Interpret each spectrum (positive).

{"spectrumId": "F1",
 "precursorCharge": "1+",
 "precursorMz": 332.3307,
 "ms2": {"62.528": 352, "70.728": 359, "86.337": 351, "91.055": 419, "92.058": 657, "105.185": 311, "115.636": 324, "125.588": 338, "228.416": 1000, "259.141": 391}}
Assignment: Composition C23H42N+; not identified further. A better scan would help confirm this. Much of the strong signal is not assigned to this ion. Retention time: 527 s. Energy setting: 50.

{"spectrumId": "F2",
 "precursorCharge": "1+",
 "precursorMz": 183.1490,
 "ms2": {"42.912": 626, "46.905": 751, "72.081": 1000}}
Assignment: Ion formula probably C10H19N2O+. The spectrum may be mixed. Retention time: 527 s. Energy setting: 50.

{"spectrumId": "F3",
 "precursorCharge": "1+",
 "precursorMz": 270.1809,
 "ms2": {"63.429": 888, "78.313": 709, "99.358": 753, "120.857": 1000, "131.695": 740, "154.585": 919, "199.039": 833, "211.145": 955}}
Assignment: Composition C13H24N3O3+; not identified further. A better scan would help confirm this. Much of the strong signal is not assigned to this ion. Retention time: 528 s. Energy setting: 50.

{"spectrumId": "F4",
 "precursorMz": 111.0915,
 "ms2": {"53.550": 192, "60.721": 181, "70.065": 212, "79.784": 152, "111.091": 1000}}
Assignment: Composition C6H11N2+; not identified further. This ion alone may not settle the call. Retention time: 530 s. Energy setting: 50.

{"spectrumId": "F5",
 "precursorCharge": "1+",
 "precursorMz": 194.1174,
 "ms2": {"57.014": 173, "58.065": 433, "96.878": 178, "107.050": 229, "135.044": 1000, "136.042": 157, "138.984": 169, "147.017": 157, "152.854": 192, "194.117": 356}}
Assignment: Mass differences fit C3H9N to 135.044. Retention time: 534 s. Energy setting: 50.

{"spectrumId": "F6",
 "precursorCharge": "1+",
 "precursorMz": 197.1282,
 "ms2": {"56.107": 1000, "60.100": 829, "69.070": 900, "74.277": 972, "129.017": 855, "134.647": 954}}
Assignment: Composition C10H17N2O2+; not identified further. Possibly formed in the source. Much of the strong signal is not assigned to this ion. Retention time: 536 s. Energy setting: 50.

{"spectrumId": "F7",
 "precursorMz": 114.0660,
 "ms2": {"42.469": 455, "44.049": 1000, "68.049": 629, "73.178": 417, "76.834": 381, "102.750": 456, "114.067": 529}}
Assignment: Likely formula C4H7N3O ([M+H]+, ion C4H8N3O+). The spectrum may be mixed. Retention time: 536 s. Energy setting: 50.

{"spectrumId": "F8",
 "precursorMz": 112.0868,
 "ms2": {"47.942": 450, "84.081": 537, "95.060": [1000, "C5H7N2+"], "112.087": [741, "C5H10N3+ (precursor)"]}}
Assignment: Likely formula C5H9N3 ([M+H]+, ion C5H10N3+). (p = 0.78) The spectrum may be mixed. Retention time: 536 s. Energy setting: 50.
Structure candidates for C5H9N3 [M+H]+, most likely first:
  Betazole, NCCc1ccn[nH]1 (0.26)
  none of these (0.74)

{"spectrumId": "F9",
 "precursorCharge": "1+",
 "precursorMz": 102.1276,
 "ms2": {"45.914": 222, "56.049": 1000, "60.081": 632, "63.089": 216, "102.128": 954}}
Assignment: Composition C6H16N+; not identified further. Retention time: 536 s. Energy setting: 50.

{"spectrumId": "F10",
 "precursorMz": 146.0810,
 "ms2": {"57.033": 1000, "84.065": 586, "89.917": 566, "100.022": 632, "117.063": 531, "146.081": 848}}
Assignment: Ion formula probably C6H12NO3+. Retention time: 540 s. Energy setting: 50.

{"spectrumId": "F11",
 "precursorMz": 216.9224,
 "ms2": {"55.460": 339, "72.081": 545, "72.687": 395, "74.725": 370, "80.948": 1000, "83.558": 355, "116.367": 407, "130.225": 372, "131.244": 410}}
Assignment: Reads as salt cluster ion (C2O2ClF3Na3+). A better scan would help confirm this. (p = 0.95). Retention time: 540 s. Energy setting: 50.

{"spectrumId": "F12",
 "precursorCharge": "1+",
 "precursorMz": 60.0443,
 "ms2": {"42.034": [44, "C2H4N+"], "43.018": [430, "C2H3O+"], "55.813": 29, "60.044": [1000, "C2H6NO+ (precursor)"]}}
Assignment: Tentatively Acetamide, CC(N)=O or a related isomer (C2H5NO, [M+H]+). Likely class: Carboximidic acids and derivatives. (p = 0.52). Retention time: 540 s. Energy setting: 50.
Structure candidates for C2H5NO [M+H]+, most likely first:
  Acetamide, CC(N)=O (0.48)
  none of these (0.52)

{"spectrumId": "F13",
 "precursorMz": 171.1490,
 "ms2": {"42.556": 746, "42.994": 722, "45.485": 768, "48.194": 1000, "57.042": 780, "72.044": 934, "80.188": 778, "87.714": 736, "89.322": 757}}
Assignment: Likely formula C9H18N2O ([M+H]+, ion C9H19N2O+). Much of the strong signal is not assigned to this ion. Retention time: 540 s. Energy setting: 50.

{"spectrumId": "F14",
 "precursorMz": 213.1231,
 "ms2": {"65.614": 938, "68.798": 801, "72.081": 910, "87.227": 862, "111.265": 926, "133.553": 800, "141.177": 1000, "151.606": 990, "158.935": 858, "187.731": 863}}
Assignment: Composition C10H17N2O3+; not identified further. A better scan would help confirm this. Much of the strong signal is not assigned to this ion. Retention time: 540 s. Energy setting: 50.

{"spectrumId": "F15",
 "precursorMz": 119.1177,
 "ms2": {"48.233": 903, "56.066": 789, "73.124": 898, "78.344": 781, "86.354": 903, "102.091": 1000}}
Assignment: Composition C5H15N2O+; not identified further. A better scan would help confirm this. Much of the strong signal is not assigned to this ion. Retention time: 540 s. Energy setting: 50.

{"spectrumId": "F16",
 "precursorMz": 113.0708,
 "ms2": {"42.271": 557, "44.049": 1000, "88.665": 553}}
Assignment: Composition C5H9N2O+; not identified further. A better scan would help confirm this. Retention time: 540 s. Energy setting: 50.

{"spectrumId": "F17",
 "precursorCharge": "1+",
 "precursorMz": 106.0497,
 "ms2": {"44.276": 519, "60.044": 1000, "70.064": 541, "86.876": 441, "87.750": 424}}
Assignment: Likely formula C3H7NO3 ([M+H]+, ion C3H8NO3+). Much of the strong signal is not assigned to this ion. Retention time: 541 s. Energy setting: 50.

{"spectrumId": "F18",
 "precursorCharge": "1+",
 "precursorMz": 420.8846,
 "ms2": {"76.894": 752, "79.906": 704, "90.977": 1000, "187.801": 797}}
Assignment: Likely inorganic or metal-containing ion. (p = 0.65). Retention time: 541 s. Energy setting: 50.

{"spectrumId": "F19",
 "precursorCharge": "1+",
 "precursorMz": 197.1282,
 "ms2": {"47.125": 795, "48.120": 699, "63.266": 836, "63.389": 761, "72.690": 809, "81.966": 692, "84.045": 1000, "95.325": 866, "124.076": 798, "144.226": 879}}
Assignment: Likely formula C10H16N2O2 ([M+H]+, ion C10H17N2O2+). Much of the strong signal is not assigned to this ion. The spectrum may be mixed. Retention time: 541 s. Energy setting: 50.

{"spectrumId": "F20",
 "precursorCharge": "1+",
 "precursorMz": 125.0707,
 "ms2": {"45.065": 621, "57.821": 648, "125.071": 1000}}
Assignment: Ion formula probably C6H9N2O+. Possibly formed in the source. Much of the strong signal is not assigned to this ion. Retention time: 541 s. Energy setting: 50.

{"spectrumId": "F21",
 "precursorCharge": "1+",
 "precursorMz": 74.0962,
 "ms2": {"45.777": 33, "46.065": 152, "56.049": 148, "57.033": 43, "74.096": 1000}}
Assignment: Composition C4H12N+; not identified further. Retention time: 542 s. Energy setting: 50.

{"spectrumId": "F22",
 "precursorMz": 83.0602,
 "ms2": {"42.034": [218, "C2H4N+"], "69.393": 79, "70.487": 81, "83.060": [1000, "C4H7N2+ (precursor)"]}}
Assignment: Composition C4H7N2+; not identified further. A better scan would help confirm this. (p = 0.98). Retention time: 542 s. Energy setting: 50.

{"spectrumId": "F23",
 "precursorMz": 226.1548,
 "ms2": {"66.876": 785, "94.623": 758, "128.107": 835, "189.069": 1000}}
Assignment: Composition C11H20N3O2+; not identified further. A better scan would help confirm this. Much of the strong signal is not assigned to this ion. The spectrum may be mixed. Retention time: 542 s. Energy setting: 50.

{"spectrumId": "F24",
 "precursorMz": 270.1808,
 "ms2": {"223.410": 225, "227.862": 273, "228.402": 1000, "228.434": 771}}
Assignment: Composition C13H24N3O3+; not identified further. A better scan would help confirm this. Much of the strong signal is not assigned to this ion. Retention time: 542 s. Energy setting: 50.

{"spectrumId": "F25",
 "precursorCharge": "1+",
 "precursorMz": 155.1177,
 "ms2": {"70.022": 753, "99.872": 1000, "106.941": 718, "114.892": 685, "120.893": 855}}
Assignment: Composition C8H15N2O+; not identified further. A better scan would help confirm this. Much of the strong signal is not assigned to this ion. Retention time: 543 s. Energy setting: 50.

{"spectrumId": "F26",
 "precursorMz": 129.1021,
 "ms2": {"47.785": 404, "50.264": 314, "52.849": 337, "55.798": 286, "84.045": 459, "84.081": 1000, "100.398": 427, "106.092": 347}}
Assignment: Likely formula C6H12N2O ([M+H]+, ion C6H13N2O+). Much of the strong signal is not assigned to this ion. Retention time: 543 s. Energy setting: 50.

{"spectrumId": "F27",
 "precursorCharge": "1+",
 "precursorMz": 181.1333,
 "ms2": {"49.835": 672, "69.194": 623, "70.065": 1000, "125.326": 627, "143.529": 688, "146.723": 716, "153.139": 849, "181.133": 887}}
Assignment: Composition C10H17N2O+; not identified further. Much of the strong signal is not assigned to this ion. Retention time: 544 s. Energy setting: 50.

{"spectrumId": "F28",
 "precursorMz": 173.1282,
 "ms2": {"57.058": 580, "57.393": 600, "70.065": [631, "C4H8N+"], "74.672": 545, "87.092": [1000, "C4H11N2+"]}}
Assignment: Likely formula C8H16N2O2 ([M+H]+, ion C8H17N2O2+). (p = 0.77) The spectrum may be mixed. Retention time: 544 s. Energy setting: 50.

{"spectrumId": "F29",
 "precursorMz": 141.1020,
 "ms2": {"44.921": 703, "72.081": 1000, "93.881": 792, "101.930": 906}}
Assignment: Likely formula C7H12N2O ([M+H]+, ion C7H13N2O+). Much of the strong signal is not assigned to this ion. The spectrum may be mixed. Retention time: 544 s. Energy setting: 50.

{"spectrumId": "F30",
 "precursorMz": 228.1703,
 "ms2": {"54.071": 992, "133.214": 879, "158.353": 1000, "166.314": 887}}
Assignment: Composition C11H22N3O2+; not identified further. A better scan would help confirm this. Much of the strong signal is not assigned to this ion. The spectrum may be mixed. Retention time: 544 s. Energy setting: 50.

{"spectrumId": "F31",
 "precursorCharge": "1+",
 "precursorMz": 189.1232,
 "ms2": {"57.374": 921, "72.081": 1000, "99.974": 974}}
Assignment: Composition C8H17N2O3+; not identified further. A better scan would help confirm this. Much of the strong signal is not assigned to this ion. Retention time: 545 s. Energy setting: 50.

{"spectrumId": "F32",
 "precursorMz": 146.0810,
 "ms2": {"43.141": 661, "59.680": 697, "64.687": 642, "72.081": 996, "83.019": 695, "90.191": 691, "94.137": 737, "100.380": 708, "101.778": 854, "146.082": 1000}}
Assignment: Composition C6H12NO3+; not identified further. This ion alone may not settle the call. Much of the strong signal is not assigned to this ion. Retention time: 545 s. Energy setting: 50.

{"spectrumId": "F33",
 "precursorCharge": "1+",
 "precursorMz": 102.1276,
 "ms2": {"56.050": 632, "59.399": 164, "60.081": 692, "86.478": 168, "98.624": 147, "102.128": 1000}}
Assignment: Composition C6H16N+; not identified further. A better scan would help confirm this. Retention time: 546 s. Energy setting: 50.

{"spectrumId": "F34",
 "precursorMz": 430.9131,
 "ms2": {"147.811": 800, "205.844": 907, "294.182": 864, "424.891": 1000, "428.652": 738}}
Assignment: Likely inorganic or metal-containing ion. (p = 0.65). Retention time: 547 s. Energy setting: 50.

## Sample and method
MS platform: Thermo Orbitrap Exploris 240
Run type: blank
Run details: material: Bacterial cells
Study: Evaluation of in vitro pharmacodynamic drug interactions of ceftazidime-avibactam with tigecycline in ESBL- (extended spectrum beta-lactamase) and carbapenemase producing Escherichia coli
